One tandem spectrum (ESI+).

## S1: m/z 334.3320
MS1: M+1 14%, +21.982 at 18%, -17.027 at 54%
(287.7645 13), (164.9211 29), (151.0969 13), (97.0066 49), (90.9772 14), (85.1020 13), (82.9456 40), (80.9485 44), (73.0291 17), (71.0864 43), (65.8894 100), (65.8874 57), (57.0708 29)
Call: Ion formula C19H44NO3+; adduct and structure open. Another ion of the same compound would help confirm this. Much of the strong signal is not assigned to this ion. Retention time: 4.9 min. Collision energy 27.5.

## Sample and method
Species: Homo sapiens
MS platform: Thermo Q Exactive Orbitrap
Preparation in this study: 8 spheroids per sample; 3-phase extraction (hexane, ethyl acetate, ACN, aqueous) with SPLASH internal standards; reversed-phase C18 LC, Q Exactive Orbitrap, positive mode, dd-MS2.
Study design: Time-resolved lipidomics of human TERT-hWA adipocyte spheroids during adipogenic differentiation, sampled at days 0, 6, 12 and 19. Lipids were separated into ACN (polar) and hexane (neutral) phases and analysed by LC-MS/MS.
Run details: strain: TERT-hWA; treatment: adipogenic differentiation cocktail; extract: hexane phase; material: Adipocyte spheroids; time: day 6; method: hexane phase; reversed phase C18; positive mode
Title: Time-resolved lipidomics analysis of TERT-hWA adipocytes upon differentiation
